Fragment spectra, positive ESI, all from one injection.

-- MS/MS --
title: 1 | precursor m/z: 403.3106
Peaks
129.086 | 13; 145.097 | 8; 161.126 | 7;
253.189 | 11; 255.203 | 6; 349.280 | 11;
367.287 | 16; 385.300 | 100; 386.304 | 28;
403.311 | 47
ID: Neutral losses: H2O to 385.300, 2 H2O to 367.287, 3 H2O to 349.280. Formula: undetermined. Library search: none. Observed at 4.4 min.

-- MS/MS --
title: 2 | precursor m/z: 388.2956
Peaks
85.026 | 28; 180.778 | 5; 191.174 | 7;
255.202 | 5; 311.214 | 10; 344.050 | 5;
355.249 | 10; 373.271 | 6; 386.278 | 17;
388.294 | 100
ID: Tentative formulas, best first: C23H38N3O2+, score 0.18. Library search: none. Observed at 4.4 min.

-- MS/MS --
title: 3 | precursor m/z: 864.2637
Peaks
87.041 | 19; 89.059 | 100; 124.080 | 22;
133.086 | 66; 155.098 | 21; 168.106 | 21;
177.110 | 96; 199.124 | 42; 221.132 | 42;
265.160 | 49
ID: By mass alone: 89.059 C4H9O2+. Formula: undetermined. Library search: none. Observed at 4.3 min.

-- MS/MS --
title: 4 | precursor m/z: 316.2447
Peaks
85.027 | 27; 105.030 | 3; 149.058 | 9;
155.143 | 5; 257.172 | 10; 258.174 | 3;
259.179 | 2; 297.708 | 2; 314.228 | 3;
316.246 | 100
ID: Neutral losses: C3H9N to 257.172. Formula: undetermined. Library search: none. Observed at 4.3 min.

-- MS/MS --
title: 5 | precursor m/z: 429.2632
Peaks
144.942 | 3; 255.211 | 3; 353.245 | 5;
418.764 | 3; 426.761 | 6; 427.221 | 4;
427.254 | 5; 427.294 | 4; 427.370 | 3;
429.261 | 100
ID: Best ion formula, uncertain: C24H38NaO5+. A better scan would help confirm this. Observed at 4.2 min.

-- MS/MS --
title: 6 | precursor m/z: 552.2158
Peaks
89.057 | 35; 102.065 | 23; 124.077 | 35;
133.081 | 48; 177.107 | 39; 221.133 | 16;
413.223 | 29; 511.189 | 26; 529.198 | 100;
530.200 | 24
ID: By mass alone: 102.065 C3H8N3O+. Formula: undetermined. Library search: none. Observed at 4.4 min.

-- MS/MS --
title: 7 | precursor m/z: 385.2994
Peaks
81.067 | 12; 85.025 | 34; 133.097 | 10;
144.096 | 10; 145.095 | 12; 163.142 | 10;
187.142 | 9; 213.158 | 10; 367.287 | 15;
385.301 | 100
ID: Neutral losses: H2O to 367.287. By mass alone: 133.097 C5H13N2O2+. Formula: undetermined. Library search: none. Observed at 4.5 min.

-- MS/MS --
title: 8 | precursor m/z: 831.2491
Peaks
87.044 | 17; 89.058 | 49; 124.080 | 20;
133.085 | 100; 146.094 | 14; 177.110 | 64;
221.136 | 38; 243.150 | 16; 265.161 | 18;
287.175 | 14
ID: By mass alone: 89.058 C4H9O2+, 87.044 C4H7O2+. Formula: undetermined. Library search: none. Observed at 4.3 min.

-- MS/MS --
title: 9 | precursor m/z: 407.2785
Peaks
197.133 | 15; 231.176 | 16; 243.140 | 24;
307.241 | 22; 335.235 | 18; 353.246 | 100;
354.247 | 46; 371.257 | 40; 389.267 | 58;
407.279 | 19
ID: Neutral losses: H2O to 389.267, 2 H2O to 371.257, 3 H2O to 353.246. Tentatively 3-alpha-7-beta-12-keto, CC(CCC(=O)O)C1CCC2C3C(O)CC4CC(O)CCC4(C)C3CC(=O)C12C (C24H38O5, [M+H]+). Likely class: Steroids and steroid derivatives. Confidence 0.56. Observed at 4.2 min.
Possible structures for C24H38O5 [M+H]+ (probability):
- 0.56 3-alpha-7-beta-12-keto, CC(CCC(=O)O)C1CCC2C3C(O)CC4CC(O)CCC4(C)C3CC(=O)C12C
- 0.05 3alpha,12beta-Dihydroxy-11-oxo-5beta-cholan-24-oic Acid, CC(CCC(=O)O)C1CCC2C3CCC4CC(O)CCC4(C)C3C(=O)C(O)C12C
- 0.04 CC(CCC(=O)O)C1CC(=O)C2C3CCC4CC(O)CCC4(C)C3CC(O)C12C
- 0.35 something else

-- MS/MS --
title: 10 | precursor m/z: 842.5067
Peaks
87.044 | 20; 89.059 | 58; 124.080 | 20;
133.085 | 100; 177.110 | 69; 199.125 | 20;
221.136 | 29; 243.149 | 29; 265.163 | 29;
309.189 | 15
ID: By mass alone: 89.059 C4H9O2+, 87.044 C4H7O2+. Formula: undetermined. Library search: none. Observed at 4.3 min.

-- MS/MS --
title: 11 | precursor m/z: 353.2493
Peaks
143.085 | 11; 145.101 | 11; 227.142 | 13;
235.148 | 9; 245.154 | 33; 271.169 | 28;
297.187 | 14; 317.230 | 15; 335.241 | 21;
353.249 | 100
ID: Neutral losses: C4H8 to 297.187. By mass alone: 145.101 C11H13+, 143.085 C11H11+. Formula: undetermined. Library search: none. Observed at 4.2 min.

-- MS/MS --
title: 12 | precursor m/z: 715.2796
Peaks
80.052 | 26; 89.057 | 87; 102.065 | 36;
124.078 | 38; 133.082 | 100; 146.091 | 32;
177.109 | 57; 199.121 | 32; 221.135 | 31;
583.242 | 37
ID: By mass alone: 146.091 C5H12N3O2+, 102.065 C3H8N3O+. Formula: undetermined. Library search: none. Observed at 4.3 min.

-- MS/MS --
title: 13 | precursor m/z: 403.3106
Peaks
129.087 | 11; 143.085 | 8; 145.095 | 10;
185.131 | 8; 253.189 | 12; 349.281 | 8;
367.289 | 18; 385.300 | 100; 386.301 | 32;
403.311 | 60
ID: Neutral losses: H2O to 385.300, 2 H2O to 367.289. By mass alone: 143.085 C11H11+. Formula: undetermined. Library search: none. Observed at 4.5 min.

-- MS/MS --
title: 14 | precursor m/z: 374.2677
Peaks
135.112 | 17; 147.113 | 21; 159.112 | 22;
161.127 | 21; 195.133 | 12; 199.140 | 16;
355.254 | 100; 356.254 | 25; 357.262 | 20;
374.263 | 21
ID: Best ion formula, uncertain: C23H36NO3+. Some main peaks are unassigned, so the spectrum may be mixed. Observed at 4.4 min.

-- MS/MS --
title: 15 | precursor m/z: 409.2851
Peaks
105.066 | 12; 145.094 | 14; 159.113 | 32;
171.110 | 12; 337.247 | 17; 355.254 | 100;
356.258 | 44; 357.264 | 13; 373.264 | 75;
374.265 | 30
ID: Neutral losses: 2 H2O to 373.264, 3 H2O to 355.254. Formula: undetermined. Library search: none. Observed at 4.4 min.

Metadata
Organism or sample type: Homo sapiens
Instrument: impact
Clinical group: healthy
Method: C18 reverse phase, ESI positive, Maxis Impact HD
Time: day 2
Material: feces
Extract: ethanol-water (9:1)
Data set: Malawi Legume Study
